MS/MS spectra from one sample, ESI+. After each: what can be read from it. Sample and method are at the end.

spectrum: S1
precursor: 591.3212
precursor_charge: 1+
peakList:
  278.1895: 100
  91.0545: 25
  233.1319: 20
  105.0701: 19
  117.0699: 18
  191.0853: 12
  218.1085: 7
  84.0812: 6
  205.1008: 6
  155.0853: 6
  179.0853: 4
Tentative composition C38H43N2O4+. (p = 0.71). Observed at 193 s.
Assigned peaks: 84.0812 = C5H10N+; 91.0545 = C7H7+; 105.0701 = C8H9+; 117.0699 = C9H9+; 155.0853 = C12H11+; 191.0853 = C15H11+; 205.1008 = C16H13+; 233.1319 = C18H17+; 278.1895 = C20H24N+

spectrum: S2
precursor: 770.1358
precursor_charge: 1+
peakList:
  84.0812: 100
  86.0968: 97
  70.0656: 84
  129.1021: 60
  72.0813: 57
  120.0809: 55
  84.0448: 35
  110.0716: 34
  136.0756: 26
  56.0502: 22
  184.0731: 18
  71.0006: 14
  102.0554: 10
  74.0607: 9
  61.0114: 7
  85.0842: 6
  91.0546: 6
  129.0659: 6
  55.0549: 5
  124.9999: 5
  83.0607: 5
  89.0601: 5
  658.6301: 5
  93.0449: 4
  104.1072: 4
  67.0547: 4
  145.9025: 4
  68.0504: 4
Low-mass fragments fit 129.0659 C5H9N2O2+, 120.0809 C8H10N+, 110.0716 C5H8N3+, 102.0554 C4H8NO2+, 91.0546 C7H7+, 89.0601 C4H9O2+, 86.0968 C5H12N+, 84.0812 C5H10N+, 84.0448 C4H6NO+, 83.0607 C4H7N2+, 74.0607 C3H8NO+, 72.0813 C4H10N+, 70.0656 C4H8N+, 56.0502 C3H6N+, 55.0549 C4H7+. Possible markers: 120.0809 (phenylalanine immonium), 110.0716 (histidine immonium), 84.0812 (lysine or pipecolate immonium). Observed at 194 s.

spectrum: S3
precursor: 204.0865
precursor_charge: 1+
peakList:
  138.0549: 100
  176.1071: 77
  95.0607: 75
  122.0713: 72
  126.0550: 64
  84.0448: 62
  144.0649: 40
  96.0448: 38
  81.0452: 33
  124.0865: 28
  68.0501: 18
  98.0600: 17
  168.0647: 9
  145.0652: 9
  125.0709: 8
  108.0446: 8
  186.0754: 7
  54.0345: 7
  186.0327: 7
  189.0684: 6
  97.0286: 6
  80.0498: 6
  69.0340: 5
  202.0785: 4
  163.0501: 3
Mass differences fit C2H4O2 to 144.0649. Low-mass fragments fit 126.0550 C6H8NO2+, 124.0865 C6H10N3+, 122.0713 C6H8N3+, 97.0286 C5H5O2+, 96.0448 C5H6NO+, 95.0607 C5H7N2+, 84.0448 C4H6NO+, 81.0452 C4H5N2+, 80.0498 C5H6N+, 68.0501 C4H6N+, 54.0345 C3H4N+. Possible markers: 84.0448 (glutamate or glutamine fragment). Observed at 194 s.

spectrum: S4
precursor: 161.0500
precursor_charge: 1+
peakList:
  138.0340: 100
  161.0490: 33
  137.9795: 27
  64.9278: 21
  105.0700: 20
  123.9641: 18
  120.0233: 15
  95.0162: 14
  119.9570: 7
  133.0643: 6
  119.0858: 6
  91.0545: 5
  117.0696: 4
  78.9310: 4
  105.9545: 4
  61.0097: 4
Unknown. Observed at 195 s.

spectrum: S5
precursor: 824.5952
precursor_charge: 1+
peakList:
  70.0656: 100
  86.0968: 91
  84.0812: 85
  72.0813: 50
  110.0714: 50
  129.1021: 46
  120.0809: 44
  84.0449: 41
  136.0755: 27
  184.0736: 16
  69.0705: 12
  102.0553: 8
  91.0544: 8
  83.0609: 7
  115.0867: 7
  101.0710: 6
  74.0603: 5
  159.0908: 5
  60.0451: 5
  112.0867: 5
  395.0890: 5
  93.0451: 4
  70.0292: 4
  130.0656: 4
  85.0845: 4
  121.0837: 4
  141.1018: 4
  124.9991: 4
Low-mass fragments fit 120.0809 C8H10N+, 115.0867 C5H11N2O+, 110.0714 C5H8N3+, 102.0553 C4H8NO2+, 101.0710 C4H9N2O+, 91.0544 C7H7+, 86.0968 C5H12N+, 84.0812 C5H10N+, 84.0449 C4H6NO+, 83.0609 C4H7N2+, 74.0603 C3H8NO+, 72.0813 C4H10N+, 70.0656 C4H8N+, 69.0705 C5H9+. Possible markers: 120.0809 (phenylalanine immonium), 110.0714 (histidine immonium), 84.0812 (lysine or pipecolate immonium). Observed at 195 s.

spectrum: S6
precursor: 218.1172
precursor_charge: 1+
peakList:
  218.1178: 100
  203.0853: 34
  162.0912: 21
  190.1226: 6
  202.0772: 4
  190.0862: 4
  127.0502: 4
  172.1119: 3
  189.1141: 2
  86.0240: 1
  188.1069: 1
Likely formula C13H15NO2 ([M+H]+, ion C13H16NO2+). Observed at 195 s.

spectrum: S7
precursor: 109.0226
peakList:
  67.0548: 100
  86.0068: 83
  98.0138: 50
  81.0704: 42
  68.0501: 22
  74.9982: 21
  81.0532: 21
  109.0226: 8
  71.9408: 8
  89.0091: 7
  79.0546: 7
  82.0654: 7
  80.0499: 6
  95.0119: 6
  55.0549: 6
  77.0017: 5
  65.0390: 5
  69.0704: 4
Unknown. Observed at 197 s.

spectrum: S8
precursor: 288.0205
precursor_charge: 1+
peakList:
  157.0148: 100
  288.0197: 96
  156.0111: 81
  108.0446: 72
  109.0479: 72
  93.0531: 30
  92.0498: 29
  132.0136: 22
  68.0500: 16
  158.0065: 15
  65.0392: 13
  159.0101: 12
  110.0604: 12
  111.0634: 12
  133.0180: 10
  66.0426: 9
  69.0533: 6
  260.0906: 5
Ion formula C10H11ClN3O3S+; adduct and structure open. (p = 0.94). Observed at 197 s.
Assigned peaks: 65.0392 = C5H5+; 68.0500 = C4H6N+; 92.0498 = C6H6N+; 108.0446 = C6H6NO+; 110.0604 = C6H8NO+; 156.0111 = C6H6NO2S+; 159.0101 = C4H5N3O2S+•; 288.0197 = precursor

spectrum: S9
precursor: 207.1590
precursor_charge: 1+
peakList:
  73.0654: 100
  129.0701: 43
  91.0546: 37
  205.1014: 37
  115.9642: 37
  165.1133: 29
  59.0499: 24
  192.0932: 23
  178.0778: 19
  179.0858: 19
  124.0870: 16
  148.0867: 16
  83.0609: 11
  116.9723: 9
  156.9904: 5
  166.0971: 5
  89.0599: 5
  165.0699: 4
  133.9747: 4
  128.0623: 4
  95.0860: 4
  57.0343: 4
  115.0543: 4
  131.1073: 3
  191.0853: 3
Tentative composition C10H23O4+. Observed at 199 s.

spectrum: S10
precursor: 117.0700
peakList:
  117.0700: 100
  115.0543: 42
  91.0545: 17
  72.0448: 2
Ion formula C9H9+; adduct and structure open. Observed at 202 s.

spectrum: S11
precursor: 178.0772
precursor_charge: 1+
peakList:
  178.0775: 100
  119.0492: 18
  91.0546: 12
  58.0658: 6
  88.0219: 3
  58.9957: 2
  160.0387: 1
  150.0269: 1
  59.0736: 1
Unknown. Observed at 203 s.

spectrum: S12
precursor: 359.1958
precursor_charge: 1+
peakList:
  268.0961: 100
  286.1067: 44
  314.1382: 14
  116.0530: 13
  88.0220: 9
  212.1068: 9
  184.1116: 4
Tentative composition C20H27N2O4+. Some main peaks are unassigned, so the spectrum may be mixed. Observed at 204 s.

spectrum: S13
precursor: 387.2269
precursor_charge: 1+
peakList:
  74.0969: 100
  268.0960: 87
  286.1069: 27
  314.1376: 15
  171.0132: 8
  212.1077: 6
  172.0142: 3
Likely formula C22H30N2O4 ([M+H]+, ion C22H31N2O4+). (p = 0.88). Observed at 207 s.
Assigned peaks: 74.0969 = C4H12N+; 212.1077 = C14H14NO+; 286.1069 = C16H16NO4+

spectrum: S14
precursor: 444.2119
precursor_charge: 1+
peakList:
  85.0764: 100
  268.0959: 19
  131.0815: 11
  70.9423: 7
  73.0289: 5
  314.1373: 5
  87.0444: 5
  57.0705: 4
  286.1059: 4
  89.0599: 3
Low-mass fragments fit 131.0815 C5H11N2O2+, 85.0764 C4H9N2+. Observed at 207 s.

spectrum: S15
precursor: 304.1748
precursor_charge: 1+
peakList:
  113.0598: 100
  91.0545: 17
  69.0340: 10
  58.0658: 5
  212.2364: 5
Likely C=C(C)C(=O)OCCOCCOCCOC(=O)C(=C)C (C14H22O6, [M+NH4]+). Likely class: Carboxylic acids and derivatives. (p = 0.75). Observed at 208 s.
Possible structures for C14H22O6 [M+NH4]+ (probability): C=C(C)C(=O)OCCOCCOCCOC(=O)C(=C)C: 75%; not listed: 25%
Assigned peaks: 69.0340 = C4H5O+ (*C(=O)C(=C)C); 91.0545 = C7H7+; 113.0598 = C6H9O2+ (*CCOC(=O)C(=C)C)

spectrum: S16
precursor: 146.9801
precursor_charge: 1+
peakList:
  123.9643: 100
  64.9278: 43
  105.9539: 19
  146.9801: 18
Reads as magnesium adduct ion (MgC2H4N2O2Cl+). (p = 0.69). Observed at 212 s.

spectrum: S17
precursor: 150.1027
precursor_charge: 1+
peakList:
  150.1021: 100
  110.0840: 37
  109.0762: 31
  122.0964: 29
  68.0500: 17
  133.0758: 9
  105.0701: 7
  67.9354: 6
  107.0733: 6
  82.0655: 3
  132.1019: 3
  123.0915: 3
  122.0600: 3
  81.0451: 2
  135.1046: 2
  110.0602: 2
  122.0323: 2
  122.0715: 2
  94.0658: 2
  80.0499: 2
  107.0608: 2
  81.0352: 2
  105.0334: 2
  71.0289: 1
Tentative composition C8H12N3+. The call may need more than this one scan. (p = 0.64). Observed at 214 s.
Assigned peaks: 68.0500 = C4H6N+ loss of C4H6N2; 80.0499 = C5H6N+ loss of C3H6N2; 81.0451 = C4H5N2+ loss of C4H7N; 82.0655 = C5H8N+ loss of C3H4N2; 94.0658 = C6H8N+ loss of C2H4N2; 107.0608 = C6H7N2+ loss of C2H5N; 107.0733 = C7H9N+•; 109.0762 = C6H9N2+ loss of C2H3N; 122.0715 = C6H8N3+ loss of C2H4; 123.0915 = C7H11N2+ loss of HCN; 133.0758 = C8H9N2+ loss of NH3; 150.1021 = precursor

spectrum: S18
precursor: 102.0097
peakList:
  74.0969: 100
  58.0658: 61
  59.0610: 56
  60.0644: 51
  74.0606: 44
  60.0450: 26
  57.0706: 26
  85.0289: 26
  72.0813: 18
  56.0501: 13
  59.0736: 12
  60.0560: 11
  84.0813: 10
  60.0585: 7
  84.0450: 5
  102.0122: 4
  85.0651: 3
No annotation. Observed at 215 s.

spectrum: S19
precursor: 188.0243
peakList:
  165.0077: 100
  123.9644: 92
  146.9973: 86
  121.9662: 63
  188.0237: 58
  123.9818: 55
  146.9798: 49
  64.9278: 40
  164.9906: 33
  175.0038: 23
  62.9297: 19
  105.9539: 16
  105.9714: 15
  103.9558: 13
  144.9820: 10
Reads as iron adduct ion (FeC5H12N2O2+). (p = 0.81). Observed at 217 s.

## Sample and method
Acquired on: q-exactive plus
Run type: standard
Data set: chronic-stage Chagas disease - inner vs outer left ventricle (mouse)
MassIVE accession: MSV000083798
